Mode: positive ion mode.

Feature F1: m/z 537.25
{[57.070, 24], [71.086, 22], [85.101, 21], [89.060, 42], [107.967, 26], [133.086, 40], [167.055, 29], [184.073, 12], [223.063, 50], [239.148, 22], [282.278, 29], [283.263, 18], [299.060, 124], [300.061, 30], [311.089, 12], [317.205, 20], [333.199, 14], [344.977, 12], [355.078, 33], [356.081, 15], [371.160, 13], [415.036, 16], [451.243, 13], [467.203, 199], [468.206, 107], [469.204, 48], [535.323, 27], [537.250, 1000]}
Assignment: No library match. No formula scored well. By mass alone: 89.060 C4H9O2+, 85.101 C6H13+, 71.086 C5H11+, 57.070 C4H9+. It comes off at 19.7 min.

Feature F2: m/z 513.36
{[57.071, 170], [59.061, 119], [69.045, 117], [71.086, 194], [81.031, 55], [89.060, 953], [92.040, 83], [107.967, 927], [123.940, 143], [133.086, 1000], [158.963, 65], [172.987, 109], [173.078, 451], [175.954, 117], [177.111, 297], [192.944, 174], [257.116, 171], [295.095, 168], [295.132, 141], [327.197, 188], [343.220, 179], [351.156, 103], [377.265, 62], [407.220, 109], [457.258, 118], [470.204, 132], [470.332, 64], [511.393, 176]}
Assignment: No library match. No formula scored well. By mass alone: 89.060 C4H9O2+, 71.086 C5H11+, 69.045 C3H5N2+, 59.061 C2H7N2+, 57.071 C4H9+. It comes off at 19.7 min.

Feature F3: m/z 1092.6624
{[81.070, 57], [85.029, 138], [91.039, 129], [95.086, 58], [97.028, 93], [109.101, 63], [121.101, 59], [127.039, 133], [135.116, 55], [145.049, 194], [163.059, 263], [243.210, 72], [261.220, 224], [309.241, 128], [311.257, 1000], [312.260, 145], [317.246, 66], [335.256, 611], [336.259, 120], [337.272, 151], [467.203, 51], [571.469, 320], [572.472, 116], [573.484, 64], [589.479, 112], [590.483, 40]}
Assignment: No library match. No formula scored well. By mass alone: 135.116 C10H15+, 121.101 C9H13+, 109.101 C8H13+, 97.028 C5H5O2+, 95.086 C7H11+, 91.039 C3H7O3+, 85.029 C4H5O2+, 81.070 C6H9+. It comes off at 19.8 min.

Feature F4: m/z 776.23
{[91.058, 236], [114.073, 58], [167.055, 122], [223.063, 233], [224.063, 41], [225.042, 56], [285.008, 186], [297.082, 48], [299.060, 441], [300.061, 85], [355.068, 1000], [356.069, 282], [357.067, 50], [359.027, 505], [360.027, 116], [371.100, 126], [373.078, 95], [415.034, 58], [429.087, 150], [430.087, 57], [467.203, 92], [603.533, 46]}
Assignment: Likely siloxane background ion. It comes off at 19.8 min.

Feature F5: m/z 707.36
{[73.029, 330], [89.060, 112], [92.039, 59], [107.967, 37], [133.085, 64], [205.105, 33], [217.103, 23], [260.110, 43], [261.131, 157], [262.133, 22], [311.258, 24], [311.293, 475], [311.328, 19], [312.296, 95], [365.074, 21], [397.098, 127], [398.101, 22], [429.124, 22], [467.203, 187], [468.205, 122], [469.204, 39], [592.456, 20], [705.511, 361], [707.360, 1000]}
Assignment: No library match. No formula scored well. By mass alone: 89.060 C4H9O2+, 73.029 C3H5O2+. It comes off at 19.8 min.

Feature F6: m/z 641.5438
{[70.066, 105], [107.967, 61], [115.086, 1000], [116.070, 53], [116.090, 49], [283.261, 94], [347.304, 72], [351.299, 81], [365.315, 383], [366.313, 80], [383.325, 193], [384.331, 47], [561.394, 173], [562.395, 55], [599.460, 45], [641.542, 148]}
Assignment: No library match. No formula scored well. By mass alone: 116.070 C5H10NO2+, 115.086 C5H11N2O+, 70.066 C4H8N+. It comes off at 19.8 min.

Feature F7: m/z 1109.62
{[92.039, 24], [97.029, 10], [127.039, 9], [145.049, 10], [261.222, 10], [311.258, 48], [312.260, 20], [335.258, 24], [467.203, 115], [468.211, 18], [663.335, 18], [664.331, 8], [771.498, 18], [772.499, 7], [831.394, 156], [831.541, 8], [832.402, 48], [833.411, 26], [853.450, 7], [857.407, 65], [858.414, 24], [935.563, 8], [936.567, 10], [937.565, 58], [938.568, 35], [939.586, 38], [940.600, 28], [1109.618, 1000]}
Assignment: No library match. No formula scored well. By mass alone: 127.039 C6H7O3+, 97.029 C5H5O2+. It comes off at 19.8 min.

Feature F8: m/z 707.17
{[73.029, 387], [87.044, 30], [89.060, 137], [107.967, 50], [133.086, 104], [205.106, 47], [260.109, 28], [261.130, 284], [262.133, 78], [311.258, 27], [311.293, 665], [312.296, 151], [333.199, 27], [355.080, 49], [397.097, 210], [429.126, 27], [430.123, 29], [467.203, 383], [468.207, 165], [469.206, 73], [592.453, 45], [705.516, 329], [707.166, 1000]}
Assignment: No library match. No formula scored well. By mass alone: 89.060 C4H9O2+, 73.029 C3H5O2+. It comes off at 19.8 min.

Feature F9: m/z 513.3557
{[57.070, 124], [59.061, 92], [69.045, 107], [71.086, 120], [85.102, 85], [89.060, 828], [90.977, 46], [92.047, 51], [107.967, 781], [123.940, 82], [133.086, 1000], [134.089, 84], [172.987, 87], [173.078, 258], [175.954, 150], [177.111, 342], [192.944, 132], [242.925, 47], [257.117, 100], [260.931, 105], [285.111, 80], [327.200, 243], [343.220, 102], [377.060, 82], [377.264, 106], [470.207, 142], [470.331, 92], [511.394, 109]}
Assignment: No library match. No formula scored well. By mass alone: 89.060 C4H9O2+, 85.102 C6H13+, 71.086 C5H11+, 69.045 C3H5N2+, 59.061 C2H7N2+, 57.070 C4H9+. It comes off at 19.9 min.

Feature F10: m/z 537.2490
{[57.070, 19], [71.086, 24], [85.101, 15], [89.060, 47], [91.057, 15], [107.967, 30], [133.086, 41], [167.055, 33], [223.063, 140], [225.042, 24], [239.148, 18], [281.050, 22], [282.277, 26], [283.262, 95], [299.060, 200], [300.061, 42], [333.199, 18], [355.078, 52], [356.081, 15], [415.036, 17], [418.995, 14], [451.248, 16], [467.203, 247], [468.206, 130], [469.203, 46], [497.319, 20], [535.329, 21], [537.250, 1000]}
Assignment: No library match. No formula scored well. By mass alone: 89.060 C4H9O2+, 85.101 C6H13+, 71.086 C5H11+, 57.070 C4H9+. It comes off at 19.9 min.

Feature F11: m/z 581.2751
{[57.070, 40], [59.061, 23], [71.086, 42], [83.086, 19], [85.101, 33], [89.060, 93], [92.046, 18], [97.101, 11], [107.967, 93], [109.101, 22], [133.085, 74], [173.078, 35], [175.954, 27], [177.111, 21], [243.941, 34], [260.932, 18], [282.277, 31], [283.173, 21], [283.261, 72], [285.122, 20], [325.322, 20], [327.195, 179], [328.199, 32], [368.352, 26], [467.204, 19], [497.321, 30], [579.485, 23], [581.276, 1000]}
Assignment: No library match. No formula scored well. By mass alone: 109.101 C8H13+, 97.101 C7H13+, 89.060 C4H9O2+, 85.101 C6H13+, 83.086 C6H11+, 71.086 C5H11+, 59.061 C2H7N2+, 57.070 C4H9+. It comes off at 19.9 min.

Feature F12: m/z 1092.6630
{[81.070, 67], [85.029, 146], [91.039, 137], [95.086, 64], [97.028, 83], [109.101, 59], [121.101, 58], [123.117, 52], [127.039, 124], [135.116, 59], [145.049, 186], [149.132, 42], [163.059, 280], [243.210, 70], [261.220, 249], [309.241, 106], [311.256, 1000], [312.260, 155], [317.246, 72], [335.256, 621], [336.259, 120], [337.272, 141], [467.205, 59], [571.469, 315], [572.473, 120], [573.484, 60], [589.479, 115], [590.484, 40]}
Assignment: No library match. No formula scored well. By mass alone: 135.116 C10H15+, 123.117 C9H15+, 121.101 C9H13+, 109.101 C8H13+, 97.028 C5H5O2+, 95.086 C7H11+, 91.039 C3H7O3+, 85.029 C4H5O2+, 81.070 C6H9+. It comes off at 19.9 min.

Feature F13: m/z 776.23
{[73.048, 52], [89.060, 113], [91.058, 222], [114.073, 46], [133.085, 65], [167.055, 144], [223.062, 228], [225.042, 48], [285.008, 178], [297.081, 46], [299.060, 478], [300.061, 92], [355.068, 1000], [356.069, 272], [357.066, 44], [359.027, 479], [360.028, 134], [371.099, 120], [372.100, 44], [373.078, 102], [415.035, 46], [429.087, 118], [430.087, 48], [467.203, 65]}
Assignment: Likely siloxane background ion. It comes off at 19.9 min.

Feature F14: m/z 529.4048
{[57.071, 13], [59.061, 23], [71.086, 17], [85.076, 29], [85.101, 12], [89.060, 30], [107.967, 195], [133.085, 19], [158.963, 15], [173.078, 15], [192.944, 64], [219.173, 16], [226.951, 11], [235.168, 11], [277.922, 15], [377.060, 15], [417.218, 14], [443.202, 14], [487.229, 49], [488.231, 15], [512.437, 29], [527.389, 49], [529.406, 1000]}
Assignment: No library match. No formula scored well. By mass alone: 89.060 C4H9O2+, 85.101 C6H13+, 85.076 C4H9N2+, 71.086 C5H11+, 59.061 C2H7N2+, 57.071 C4H9+. It comes off at 19.9 min.

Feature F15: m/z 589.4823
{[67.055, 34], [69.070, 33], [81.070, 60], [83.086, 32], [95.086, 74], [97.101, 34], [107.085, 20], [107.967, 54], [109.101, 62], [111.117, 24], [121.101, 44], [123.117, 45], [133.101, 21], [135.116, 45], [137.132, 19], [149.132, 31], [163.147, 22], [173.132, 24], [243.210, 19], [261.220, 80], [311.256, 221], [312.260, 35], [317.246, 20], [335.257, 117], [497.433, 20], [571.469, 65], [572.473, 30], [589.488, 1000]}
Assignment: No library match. No formula scored well. By mass alone: 173.132 C13H17+, 149.132 C11H17+, 137.132 C10H17+, 135.116 C10H15+, 133.101 C10H13+, 123.117 C9H15+, 121.101 C9H13+, 111.117 C8H15+, 109.101 C8H13+, 107.085 C8H11+, 97.101 C7H13+, 95.086 C7H11+, 83.086 C6H11+, 81.070 C6H9+, 69.070 C5H9+, 67.055 C5H7+. It comes off at 19.9 min.

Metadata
Organism or sample type: Nostoc punctiforme
Instrument: Q Exactive
Preparation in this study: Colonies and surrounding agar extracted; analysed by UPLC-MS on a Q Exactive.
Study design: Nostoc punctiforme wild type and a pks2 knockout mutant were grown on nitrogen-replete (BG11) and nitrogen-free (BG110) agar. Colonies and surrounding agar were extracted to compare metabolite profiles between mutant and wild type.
Extract: agar surrounding colonies
Strain: ATCC 29133 (PCC 73102)
Genotype: pks2 knockout
Title: Nostoc punctiforme ATCC 29133
Repository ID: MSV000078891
